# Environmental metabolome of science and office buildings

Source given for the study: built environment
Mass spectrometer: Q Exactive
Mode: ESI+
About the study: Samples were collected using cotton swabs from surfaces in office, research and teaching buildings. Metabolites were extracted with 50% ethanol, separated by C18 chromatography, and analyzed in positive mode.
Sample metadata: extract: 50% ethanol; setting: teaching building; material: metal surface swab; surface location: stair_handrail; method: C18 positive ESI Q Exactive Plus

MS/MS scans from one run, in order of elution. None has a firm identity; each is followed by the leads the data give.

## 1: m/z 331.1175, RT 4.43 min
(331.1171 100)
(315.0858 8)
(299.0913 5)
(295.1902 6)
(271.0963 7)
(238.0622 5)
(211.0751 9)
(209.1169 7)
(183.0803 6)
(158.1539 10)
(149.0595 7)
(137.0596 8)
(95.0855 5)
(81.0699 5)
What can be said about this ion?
C18H19O6+; most likely C18H18O6 as [M+H]+. No structure assigned.
Peak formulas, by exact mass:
81.0699 C6H9+
95.0855 C7H11+
137.0596 C8H9O2+
149.0595 C9H9O2+
183.0803 C13H11O+
211.0751 C14H11O2+
238.0622 C15H10O3+•
271.0963 C16H15O4+ (C2H4O2 lost)
299.0913 C17H15O5+ (CH4O lost)
315.0858 C17H15O6+ (CH4 lost)
331.1171 C18H19O6+ precursor

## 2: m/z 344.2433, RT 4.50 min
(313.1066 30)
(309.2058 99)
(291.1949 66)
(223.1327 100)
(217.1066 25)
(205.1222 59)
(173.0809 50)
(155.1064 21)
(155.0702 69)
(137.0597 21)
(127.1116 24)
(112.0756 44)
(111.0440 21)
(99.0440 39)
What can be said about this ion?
Ion formula C18H34NO5+; adduct and structure open.
Peak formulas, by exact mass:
99.0440 C5H7O2+
111.0440 C6H7O2+
127.1116 C8H15O+
137.0597 C8H9O2+
155.0702 C8H11O3+
155.1064 C9H15O2+
173.0809 C8H13O4+
217.1066 C10H17O5+
291.1949 C18H27O3+ (2 H2O + NH3 lost)
309.2058 C18H29O4+ (H2O + NH3 lost)

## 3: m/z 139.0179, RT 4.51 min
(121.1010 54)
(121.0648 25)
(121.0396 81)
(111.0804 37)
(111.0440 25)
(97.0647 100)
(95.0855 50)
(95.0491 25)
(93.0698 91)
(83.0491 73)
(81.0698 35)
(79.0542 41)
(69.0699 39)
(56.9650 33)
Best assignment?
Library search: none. No confident formula.

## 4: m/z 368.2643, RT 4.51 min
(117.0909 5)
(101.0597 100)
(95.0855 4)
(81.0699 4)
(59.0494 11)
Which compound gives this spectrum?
C17H38NO7+; most likely C17H34O7 as [M+NH4]+. No structure assigned.
Peak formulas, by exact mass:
59.0494 C3H7O+
81.0699 C6H9+
95.0855 C7H11+
101.0597 C5H9O2+
117.0909 C6H13O2+

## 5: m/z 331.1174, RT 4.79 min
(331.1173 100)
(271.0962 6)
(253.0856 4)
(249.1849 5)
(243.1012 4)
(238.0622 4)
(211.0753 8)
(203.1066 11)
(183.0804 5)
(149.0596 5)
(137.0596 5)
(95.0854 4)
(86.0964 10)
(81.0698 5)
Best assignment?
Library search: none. No confident formula. Neutral losses: C2H4O2 to 271.0962. Low-mass fragments fit 95.0854 C7H11+, 86.0964 C5H12N+, 81.0698 C6H9+.

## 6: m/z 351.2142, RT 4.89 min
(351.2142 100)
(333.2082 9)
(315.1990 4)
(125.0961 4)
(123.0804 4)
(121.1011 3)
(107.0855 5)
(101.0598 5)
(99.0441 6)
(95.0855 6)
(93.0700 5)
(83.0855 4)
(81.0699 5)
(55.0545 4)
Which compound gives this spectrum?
C18H32NaO5+; most likely C18H32O5 as [M+Na]+. No structure assigned. Another ion of the same compound would help confirm this.
Peak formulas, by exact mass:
55.0545 C4H7+
81.0699 C6H9+
83.0855 C6H11+
93.0700 C7H9+
95.0855 C7H11+
99.0441 C5H7O2+
101.0598 C5H9O2+
107.0855 C8H11+
121.1011 C9H13+
123.0804 C8H11O+
125.0961 C8H13O+
351.2142 C18H32NaO5+ precursor

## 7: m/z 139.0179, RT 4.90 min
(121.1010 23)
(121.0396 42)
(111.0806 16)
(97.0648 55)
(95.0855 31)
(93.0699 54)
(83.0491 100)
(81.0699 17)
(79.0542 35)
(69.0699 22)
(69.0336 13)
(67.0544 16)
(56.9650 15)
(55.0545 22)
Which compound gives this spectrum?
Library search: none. No confident formula. Low-mass fragments fit 55.0545 C4H7+.

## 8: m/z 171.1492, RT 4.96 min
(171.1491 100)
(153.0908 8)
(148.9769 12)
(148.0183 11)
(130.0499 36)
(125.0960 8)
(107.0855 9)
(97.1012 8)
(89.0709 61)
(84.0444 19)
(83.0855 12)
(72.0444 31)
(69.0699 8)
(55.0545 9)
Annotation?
C9H19N2O+; most likely C9H18N2O as [M+H]+. No structure assigned.
Chance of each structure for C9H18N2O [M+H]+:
0.14 3-Cyclohexyl-1,1-dimethylurea, CN(C)C(=O)NC1CCCCC1
0.86 something else
Peak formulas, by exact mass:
55.0545 C4H7+
69.0699 C5H9+
72.0444 C3H6NO+ (C6H13N lost)
83.0855 C6H11+ (C3H8N2O lost)
84.0444 C4H6NO+ (C5H13N lost)
89.0709 C3H9N2O+ (C6H10 lost)
97.1012 C7H13+ (C2H6N2O lost)
107.0855 C8H11+ (CH8N2O lost)
125.0960 C8H13O+ (CH6N2 lost)
171.1491 C9H19N2O+ precursor

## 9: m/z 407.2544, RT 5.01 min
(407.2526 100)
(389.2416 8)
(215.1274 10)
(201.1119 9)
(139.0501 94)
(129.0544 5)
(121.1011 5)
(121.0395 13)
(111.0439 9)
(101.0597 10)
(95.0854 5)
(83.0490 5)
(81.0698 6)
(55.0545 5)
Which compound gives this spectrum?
C22H35N2O5+; most likely C22H34N2O5 as [M+H]+. No structure assigned. A better scan would help confirm this.
Chance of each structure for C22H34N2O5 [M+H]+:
0.13 O=C(O)CCCCCCCCCCCCCCC(=O)Nc1ncccc1C(=O)O (in silico)
0.87 something else
Peak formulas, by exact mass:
55.0545 C4H7+
81.0698 C6H9+
83.0490 C5H7O+
95.0854 C7H11+
101.0597 C5H9O2+
111.0439 C6H7O2+
121.0395 C6H5N2O+
121.1011 C9H13+
129.0544 C6H9O3+
139.0501 C6H7N2O2+
201.1119 C10H17O4+
215.1274 C11H19O4+
407.2526 C22H35N2O5+ precursor

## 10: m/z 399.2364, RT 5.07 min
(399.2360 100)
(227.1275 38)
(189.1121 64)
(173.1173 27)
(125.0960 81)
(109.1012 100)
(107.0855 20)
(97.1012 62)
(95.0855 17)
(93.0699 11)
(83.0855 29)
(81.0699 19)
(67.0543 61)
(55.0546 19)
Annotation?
C21H35O7+; most likely C21H34O7 as [M+H]+. No structure assigned.
Peak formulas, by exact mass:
55.0546 C4H7+
67.0543 C5H7+
81.0699 C6H9+
83.0855 C6H11+
93.0699 C7H9+
95.0855 C7H11+
97.1012 C7H13+
107.0855 C8H11+
109.1012 C8H13+
125.0960 C8H13O+
173.1173 C9H17O3+
189.1121 C9H17O4+
227.1275 C12H19O4+
399.2360 C21H35O7+ precursor

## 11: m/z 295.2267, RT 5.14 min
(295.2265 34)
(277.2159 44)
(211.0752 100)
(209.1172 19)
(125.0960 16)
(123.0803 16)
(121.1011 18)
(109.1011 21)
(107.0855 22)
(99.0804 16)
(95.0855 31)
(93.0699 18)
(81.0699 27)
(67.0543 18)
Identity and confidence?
C18H31O3+; most likely C18H30O3 as [M+H]+. No structure assigned.
Peak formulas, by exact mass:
67.0543 C5H7+
81.0699 C6H9+
93.0699 C7H9+
95.0855 C7H11+
99.0804 C6H11O+
107.0855 C8H11+
109.1011 C8H13+
121.1011 C9H13+
123.0803 C8H11O+
125.0960 C8H13O+
209.1172 C12H17O3+ (C6H14 lost)
277.2159 C18H29O2+ (H2O lost)
295.2265 C18H31O3+ precursor

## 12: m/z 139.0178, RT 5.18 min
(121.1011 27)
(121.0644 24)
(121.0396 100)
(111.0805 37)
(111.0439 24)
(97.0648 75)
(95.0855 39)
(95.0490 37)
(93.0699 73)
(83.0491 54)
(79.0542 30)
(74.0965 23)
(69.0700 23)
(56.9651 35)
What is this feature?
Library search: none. No confident formula.

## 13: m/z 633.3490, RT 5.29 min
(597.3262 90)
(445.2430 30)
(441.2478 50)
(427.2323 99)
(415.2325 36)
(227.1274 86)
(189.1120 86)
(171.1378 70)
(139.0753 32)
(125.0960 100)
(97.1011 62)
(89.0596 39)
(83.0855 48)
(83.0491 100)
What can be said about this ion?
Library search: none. Ranked ion formulas (unconfirmed): C31H53O13+ 0.73; C32H49N4O9+ 0.22. If C31H53O13+: fragments: 597.3262 C31H49O11+, 445.2430 C22H37O9+, 441.2478 C23H37O8+, 427.2323 C22H35O8+, 415.2325 C21H35O8+, 227.1274 C12H19O4+, 189.1120 C9H17O4+, 171.1378 C10H19O2+, 139.0753 C8H11O2+, 125.0960 C8H13O+, 97.1011 C7H13+, 89.0596 C4H9O2+, 83.0855 C6H11+, 83.0491 C5H7O+.

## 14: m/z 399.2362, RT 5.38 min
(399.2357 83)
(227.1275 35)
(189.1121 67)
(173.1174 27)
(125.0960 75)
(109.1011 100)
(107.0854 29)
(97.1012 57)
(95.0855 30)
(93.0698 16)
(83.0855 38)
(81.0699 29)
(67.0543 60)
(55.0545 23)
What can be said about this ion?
C21H35O7+; most likely C21H34O7 as [M+H]+. No structure assigned. A better scan would help confirm this.
Peak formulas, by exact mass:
55.0545 C4H7+
67.0543 C5H7+
81.0699 C6H9+
83.0855 C6H11+
93.0698 C7H9+
95.0855 C7H11+
97.1012 C7H13+
107.0854 C8H11+
109.1011 C8H13+
125.0960 C8H13O+
173.1174 C9H17O3+
189.1121 C9H17O4+
227.1275 C12H19O4+
399.2357 C21H35O7+ precursor

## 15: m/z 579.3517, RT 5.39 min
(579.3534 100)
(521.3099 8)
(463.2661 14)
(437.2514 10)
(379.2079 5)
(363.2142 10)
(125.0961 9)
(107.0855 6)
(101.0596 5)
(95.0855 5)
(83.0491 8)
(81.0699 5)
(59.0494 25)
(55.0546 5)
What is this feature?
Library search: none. No confident formula. Low-mass fragments fit 125.0961 C8H13O+, 107.0855 C8H11+, 101.0596 C5H9O2+, 95.0855 C7H11+, 83.0491 C5H7O+, 81.0699 C6H9+, 59.0494 C3H7O+, 55.0546 C4H7+.
